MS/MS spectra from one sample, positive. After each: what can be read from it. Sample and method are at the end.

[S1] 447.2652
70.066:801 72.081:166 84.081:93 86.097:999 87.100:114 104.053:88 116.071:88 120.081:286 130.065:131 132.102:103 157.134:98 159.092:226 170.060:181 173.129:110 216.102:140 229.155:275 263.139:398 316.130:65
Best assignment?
By mass alone: 159.092 C10H11N2+, 130.065 C9H8N+, 116.071 C5H10NO2+, 86.097 C5H12N+, 84.081 C5H10N+, 72.081 C4H10N+, 70.066 C4H8N+. Commonly read as 159.092 (tryptophan immonium), 86.097 (leucine or isoleucine immonium), 70.066 (proline immonium), though other structures fit. Candidate ion formulas, none certain: C28H35N2O3+ (87% of fragment height). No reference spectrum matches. Eluted at 2.8 min.

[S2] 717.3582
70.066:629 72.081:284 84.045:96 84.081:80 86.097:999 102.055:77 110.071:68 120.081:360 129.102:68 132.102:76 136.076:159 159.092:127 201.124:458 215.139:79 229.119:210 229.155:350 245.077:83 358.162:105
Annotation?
By mass alone: 159.092 C10H11N2+, 110.071 C5H8N3+, 102.055 C4H8NO2+, 86.097 C5H12N+, 84.081 C5H10N+, 84.045 C4H6NO+, 72.081 C4H10N+, 70.066 C4H8N+. Commonly read as 86.097 (leucine or isoleucine immonium), 70.066 (proline immonium), though other structures fit. No formula scored well. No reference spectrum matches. Eluted at 2.9 min.

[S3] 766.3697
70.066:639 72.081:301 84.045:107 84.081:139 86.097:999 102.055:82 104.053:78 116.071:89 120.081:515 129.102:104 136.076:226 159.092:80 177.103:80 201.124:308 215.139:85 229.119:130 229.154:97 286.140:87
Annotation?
By mass alone: 159.092 C10H11N2+, 116.071 C5H10NO2+, 102.055 C4H8NO2+, 86.097 C5H12N+, 84.081 C5H10N+, 84.045 C4H6NO+, 72.081 C4H10N+, 70.066 C4H8N+. Commonly read as 86.097 (leucine or isoleucine immonium), 70.066 (proline immonium), though other structures fit. No formula scored well. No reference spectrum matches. Eluted at 2.9 min.

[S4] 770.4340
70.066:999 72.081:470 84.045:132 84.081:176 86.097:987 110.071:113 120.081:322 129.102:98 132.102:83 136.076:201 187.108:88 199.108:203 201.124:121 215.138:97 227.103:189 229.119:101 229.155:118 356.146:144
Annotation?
By mass alone: 86.097 C5H12N+, 84.081 C5H10N+, 84.045 C4H6NO+, 72.081 C4H10N+, 70.066 C4H8N+. Commonly read as 86.097 (leucine or isoleucine immonium), 84.081 (lysine or pipecolate immonium), 70.066 (proline immonium), though other structures fit. No formula scored well. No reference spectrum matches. Eluted at 2.7 min.

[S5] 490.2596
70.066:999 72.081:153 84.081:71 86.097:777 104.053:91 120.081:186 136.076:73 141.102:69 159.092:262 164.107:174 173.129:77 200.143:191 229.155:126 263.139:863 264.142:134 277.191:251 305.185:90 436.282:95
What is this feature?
By mass alone: 159.092 C10H11N2+, 86.097 C5H12N+, 84.081 C5H10N+, 72.081 C4H10N+, 70.066 C4H8N+. Commonly read as 159.092 (tryptophan immonium), 86.097 (leucine or isoleucine immonium), 70.066 (proline immonium), though other structures fit. No formula scored well. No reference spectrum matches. Eluted at 2.7 min.

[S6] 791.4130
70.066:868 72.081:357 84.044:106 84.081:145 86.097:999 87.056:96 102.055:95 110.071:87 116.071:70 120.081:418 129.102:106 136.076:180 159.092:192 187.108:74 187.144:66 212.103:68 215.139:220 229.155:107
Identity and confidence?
By mass alone: 159.092 C10H11N2+, 116.071 C5H10NO2+, 102.055 C4H8NO2+, 87.056 C3H7N2O+, 86.097 C5H12N+, 84.081 C5H10N+, 84.044 C4H6NO+, 72.081 C4H10N+, 70.066 C4H8N+. Commonly read as 159.092 (tryptophan immonium), 86.097 (leucine or isoleucine immonium), 70.066 (proline immonium), though other structures fit. No formula scored well. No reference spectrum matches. Eluted at 2.7 min.

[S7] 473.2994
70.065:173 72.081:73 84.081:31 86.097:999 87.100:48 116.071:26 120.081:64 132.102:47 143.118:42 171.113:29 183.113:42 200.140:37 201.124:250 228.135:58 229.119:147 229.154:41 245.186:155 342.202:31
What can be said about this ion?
By mass alone: 86.097 C5H12N+, 72.081 C4H10N+, 70.065 C4H8N+. Commonly read as 86.097 (leucine or isoleucine immonium), 70.065 (proline immonium), though other structures fit. Candidate ion formulas, none certain: C27H41N2O5+ (90% of fragment height). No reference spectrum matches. Eluted at 2.8 min.

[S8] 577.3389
70.066:231[C4H8N+] 72.081:330[C4H10N+] 86.097:486[C5H12N+] 120.081:999 121.084:80 132.102:87[C6H14NO2+] 136.076:67[C8H10NO+] 143.118:384[C7H15N2O+] 171.113:326[C8H15N2O2+] 177.102:174[C10H13N2O+] 205.097:101[C11H13N2O2+] 242.150:63[C11H20N3O3+] 245.165:65[C15H21N2O+] 276.134:144[C14H18N3O3+] 279.170:140[C15H23N2O3+] 299.171:75[C13H23N4O4+] 347.172:67[C17H23N4O4+] 418.245:63[C21H32N5O4+]
Identity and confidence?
C28H45N6O7+; most likely C28H44N6O7 as [M+H]+. No structure assigned. Eluted at 2.8 min.

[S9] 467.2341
70.066:568[C4H8N+] 72.081:227[C4H10N+] 84.045:65[C4H6NO+] 84.081:83[C5H10N+] 86.097:999[C5H12N+] 104.053:91[C4H10NS+] 110.071:76[C5H8N3+] 120.081:724 132.102:78[C6H14NO2+] 136.076:79[C8H10NO+] 148.112:254[C10H14N+] 150.059:98[C5H12NO2S+] 156.077:66[C6H10N3O2+] 192.102:75[C11H14NO2+] 205.097:71[C11H13N2O2+] 215.139:121[C10H19N2O3+] 233.165:160[C14H21N2O+] 297.146:192[C14H21N2O5+]
What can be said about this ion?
C22H35N4O5S+; most likely C22H34N4O5S as [M+H]+. No structure assigned. Eluted at 2.8 min.

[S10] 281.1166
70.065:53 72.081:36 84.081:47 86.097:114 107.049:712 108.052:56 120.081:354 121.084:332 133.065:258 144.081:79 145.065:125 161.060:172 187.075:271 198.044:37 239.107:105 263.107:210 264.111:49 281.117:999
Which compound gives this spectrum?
Neutral losses: H2O to 263.107, C2H2O to 239.107. By mass alone: 144.081 C10H10N+, 86.097 C5H12N+, 84.081 C5H10N+, 72.081 C4H10N+, 70.065 C4H8N+. Commonly read as 86.097 (leucine or isoleucine immonium), though other structures fit. No formula scored well. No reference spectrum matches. Eluted at 2.8 min.

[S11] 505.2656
70.066:891[C4H8N+] 72.081:344[C4H10N+] 84.045:88[C4H6NO+] 84.081:121[C5H10N+] 86.097:999[C5H12N+] 102.055:65[C4H8NO2+] 104.053:101 116.071:84[C5H10NO2+] 120.081:391 129.102:75 132.102:119[C6H14NO2+] 136.076:183[C8H10NO+] 159.092:74[C10H11N2+] 166.086:75[C9H12NO2+] 215.139:87[C10H19N2O3+] 229.155:164[C11H21N2O3+] 263.139:365[C14H19N2O3+] 264.142:69
Best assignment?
Ion formula probably C25H37N4O7+. Eluted at 2.8 min.

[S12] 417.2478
70.065:255[C4H8N+] 72.081:606[C4H10N+] 86.097:999[C5H12N+] 87.100:116 120.081:133 127.087:726[C6H11N2O+] 130.065:128[C9H8N+] 132.081:135[C9H10N+] 132.102:93[C6H14NO2+] 143.118:118[C7H15N2O+] 159.092:405[C10H11N2+] 170.060:110[C11H8NO+] 187.087:322[C11H11N2O+] 255.150:99[C16H19N2O+] 258.160:225[C15H20N3O+] 272.176:213[C16H22N3O+] 286.155:235[C16H20N3O2+] 301.153:110[C17H21N2O3+]
Which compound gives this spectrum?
C22H33N4O4+; most likely C22H32N4O4 as [M+H]+. No structure assigned. A better scan would help confirm this. Eluted at 2.8 min.
Ranked candidates for C22H32N4O4 [M+H]+: CCC(C)C(NC(=O)C(NC(=O)C(N)Cc1c[nH]c2ccccc12)C(C)C)C(=O)O, p=0.27; CC(C)CC(NC(=O)C(NC(=O)C(N)Cc1c[nH]c2ccccc12)C(C)C)C(=O)O, p=0.12; something else, p=0.61

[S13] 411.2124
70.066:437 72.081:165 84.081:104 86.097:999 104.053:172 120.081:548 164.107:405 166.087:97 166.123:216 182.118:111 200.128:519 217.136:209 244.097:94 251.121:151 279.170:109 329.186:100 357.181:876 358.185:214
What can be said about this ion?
Neutral losses: 3 H2O to 357.181, C5H8O4 to 279.170. Candidate ion formulas, none certain: C20H31N2O7+ (84% of fragment height). If right, neutral C20H30N2O7, [M+H]+. If C20H31N2O7+: main product ions: 357.181 C20H25N2O4+, 329.186 C19H25N2O3+, 279.170 C15H23N2O3+, 200.128 C10H18NO3+, 182.118 C10H16NO2+, 166.123 C10H16NO+, 166.087 C9H12NO2+, 164.107 C10H14NO+, 86.097 C5H12N+, 84.081 C5H10N+, 72.081 C4H10N+, 70.066 C4H8N+. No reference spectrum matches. Eluted at 2.7 min.

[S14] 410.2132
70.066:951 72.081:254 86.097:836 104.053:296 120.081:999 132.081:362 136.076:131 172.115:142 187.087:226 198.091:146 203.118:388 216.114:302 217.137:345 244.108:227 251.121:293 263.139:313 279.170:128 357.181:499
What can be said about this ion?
By mass alone: 132.081 C9H10N+, 86.097 C5H12N+, 72.081 C4H10N+, 70.066 C4H8N+. Commonly read as 86.097 (leucine or isoleucine immonium), 70.066 (proline immonium), though other structures fit. Candidate ion formulas, none certain: C16H32N3O9+ (75% of fragment height). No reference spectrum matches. Eluted at 2.8 min.

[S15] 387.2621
70.066:185[C4H8N+] 72.081:112[C4H10N+] 83.061:61[C4H7N2+] 84.045:72[C4H6NO+] 86.097:999[C5H12N+] 120.081:71 129.066:83[C5H9N2O2+] 143.118:64[C7H15N2O+] 146.118:509[C7H16NO2+] 157.134:80[C8H17N2O+] 196.145:195[C10H18N3O+] 197.129:221[C10H17N2O2+] 203.140:62[C9H19N2O3+] 214.155:106[C10H20N3O2+] 215.140:152[C10H19N2O3+] 224.140:100[C11H18N3O2+] 242.150:61[C11H20N3O3+] 369.250:90[C18H33N4O4+]
Which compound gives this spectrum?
Ion formula probably C18H35N4O5+. A better scan would help confirm this. Eluted at 2.7 min.

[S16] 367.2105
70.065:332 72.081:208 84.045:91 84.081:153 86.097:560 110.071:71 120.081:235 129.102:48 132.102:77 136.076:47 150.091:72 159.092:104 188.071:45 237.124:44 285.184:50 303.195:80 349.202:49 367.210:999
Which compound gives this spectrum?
Neutral losses: CH2O2 + H2O to 303.195. By mass alone: 159.092 C10H11N2+, 110.071 C5H8N3+, 86.097 C5H12N+, 84.081 C5H10N+, 84.045 C4H6NO+, 72.081 C4H10N+, 70.065 C4H8N+. Commonly read as 159.092 (tryptophan immonium), 86.097 (leucine or isoleucine immonium), 84.081 (lysine or pipecolate immonium), though other structures fit. No formula scored well. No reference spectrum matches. Eluted at 2.9 min.

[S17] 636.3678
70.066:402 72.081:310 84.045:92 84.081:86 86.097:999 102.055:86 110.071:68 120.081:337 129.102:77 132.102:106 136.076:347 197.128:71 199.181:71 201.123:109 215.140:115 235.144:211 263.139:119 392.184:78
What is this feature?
By mass alone: 102.055 C4H8NO2+, 86.097 C5H12N+, 84.081 C5H10N+, 84.045 C4H6NO+, 72.081 C4H10N+, 70.066 C4H8N+. Commonly read as 86.097 (leucine or isoleucine immonium), 70.066 (proline immonium), though other structures fit. No formula scored well. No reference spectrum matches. Eluted at 2.8 min.

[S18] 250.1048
59.050:34[C3H7O+] 69.070:7 72.081:21[C4H10N+] 81.034:28[C5H5O+] 81.070:8 84.081:18[C5H10N+] 86.097:19[C5H12N+] 93.070:18[C7H9+] 95.049:8 95.086:7 107.049:8 121.101:7 136.037:248[C5H7NNaO2+] 137.040:9 161.096:20[C11H13O+] 189.055:17 233.155:10 250.105:999[precursor]
Identity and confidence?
C11H17NNaO4+; most likely C11H17NO4 as [M+Na]+. No structure assigned. Eluted at 2.8 min.

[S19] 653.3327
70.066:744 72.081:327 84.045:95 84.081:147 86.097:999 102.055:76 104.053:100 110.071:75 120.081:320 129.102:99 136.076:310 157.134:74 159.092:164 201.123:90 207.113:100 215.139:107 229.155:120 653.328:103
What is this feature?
By mass alone: 159.092 C10H11N2+, 102.055 C4H8NO2+, 86.097 C5H12N+, 84.081 C5H10N+, 84.045 C4H6NO+, 72.081 C4H10N+, 70.066 C4H8N+. Commonly read as 159.092 (tryptophan immonium), 86.097 (leucine or isoleucine immonium), 70.066 (proline immonium), though other structures fit. No formula scored well. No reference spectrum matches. Eluted at 2.9 min.

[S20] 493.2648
70.066:305[C4H8N+] 72.081:610[C4H10N+] 84.081:70[C5H10N+] 86.097:999[C5H12N+] 104.053:59 120.081:521 136.076:56[C8H10NO+] 166.087:67[C9H12NO2+] 186.124:56[C8H16N3O2+] 201.123:148[C9H17N2O3+] 214.119:70[C9H16N3O3+] 217.098:56[C12H13N2O2+] 229.119:73[C10H17N2O4+] 231.171:101[C11H23N2O3+] 235.108:82[C12H15N2O3+] 263.103:126[C13H15N2O4+] 268.126:68 381.211:92
Which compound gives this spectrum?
C24H37N4O7+; most likely C24H36N4O7 as [M+H]+. No structure assigned. Eluted at 2.7 min.

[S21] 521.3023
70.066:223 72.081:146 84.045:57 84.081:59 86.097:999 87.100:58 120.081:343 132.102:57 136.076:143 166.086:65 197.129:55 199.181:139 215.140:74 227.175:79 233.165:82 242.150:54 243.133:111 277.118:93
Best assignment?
By mass alone: 86.097 C5H12N+, 84.081 C5H10N+, 84.045 C4H6NO+, 72.081 C4H10N+, 70.066 C4H8N+. Commonly read as 86.097 (leucine or isoleucine immonium), 70.066 (proline immonium), though other structures fit. No formula scored well. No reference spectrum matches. Eluted at 2.9 min.

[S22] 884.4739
70.066:967[C4H8N+] 72.081:270[C4H10N+] 84.045:103[C4H6NO+] 84.081:133[C5H10N+] 86.097:999[C5H12N+] 102.055:114[C4H8NO2+] 110.071:109[C5H8N3+] 120.081:204 132.102:97[C6H14NO2+] 136.076:150[C8H10NO+] 158.093:136[C6H12N3O2+] 186.088:120 199.108:224[C9H15N2O3+] 201.123:123[C9H17N2O3+] 227.103:370 229.155:106[C11H21N2O3+] 356.146:271 455.214:97
Which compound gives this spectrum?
C39H66N9O14+; most likely C39H65N9O14 as [M+H]+. No structure assigned. Likely class: Carboxylic acids and derivatives. Eluted at 2.7 min.

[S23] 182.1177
69.070:277[C5H9+] 72.045:72[C3H6NO+] 84.045:105[C4H6NO+] 96.081:66[C6H10N+] 98.060:86[C5H8NO+] 108.045:53[C6H6NO+] 113.964:296 114.055:999[C5H8NO2+] 115.058:59 122.060:43[C7H8NO+] 122.096:51[C8H12N+] 126.055:632[C6H8NO2+] 131.974:110 140.071:195[C7H10NO2+] 140.107:83[C8H14NO+] 141.959:70 159.969:64 182.118:653[precursor]
Which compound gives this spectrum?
C10H16NO2+; most likely C10H15NO2 as [M+H]+. No structure assigned. Eluted at 2.8 min.

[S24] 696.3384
70.066:999[C4H8N+] 72.081:421[C4H10N+] 84.045:91[C4H6NO+] 84.081:140[C5H10N+] 86.097:742[C5H12N+] 110.071:89[C5H8N3+] 120.081:263 129.102:110 136.076:274[C8H10NO+] 159.092:75[C10H11N2+] 170.056:95[C6H8N3O3+] 187.108:111[C8H15N2O3+] 229.155:77[C11H21N2O3+] 250.119:109[C12H16N3O3+] 261.087:162 263.139:408[C14H19N2O3+] 278.113:413 335.134:354
Annotation?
Ion formula probably C34H46N7O9+. Eluted at 2.8 min.
Ranked candidates for C34H45N7O9 [M+H]+: CC(C)C(NC(=O)CNC(=O)C(Cc1ccc(O)cc1)NC(=O)C(N)CC(N)=O)C(=O)N1CCCC1C(=O)NC(Cc1ccccc1)C(=O)O (in silico), p=0.12; something else, p=0.88

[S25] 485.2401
70.066:326[C4H8N+] 72.081:206[C4H10N+] 84.081:99[C5H10N+] 86.097:999[C5H12N+] 110.071:83[C5H8N3+] 120.081:803 132.102:97[C6H14NO2+] 136.076:68[C8H10NO+] 143.118:155[C7H15N2O+] 145.097:115[C6H13N2O2+] 157.134:79[C8H17N2O+] 166.087:75[C9H12NO2+] 171.113:77[C8H15N2O2+] 173.092:103[C7H13N2O3+] 185.128:92[C9H17N2O2+] 242.150:254[C11H20N3O3+] 313.154:110 327.239:83
Which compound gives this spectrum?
Ion formula probably C23H34N4NaO6+. Another ion of the same compound would help confirm this. Eluted at 2.7 min.

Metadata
Sample origin: Mus musculus
MS platform: QExactive
Sample: strain: DBA/2J; material: feces; time: 2 weeks
Title: Mouse Paroxetine administration
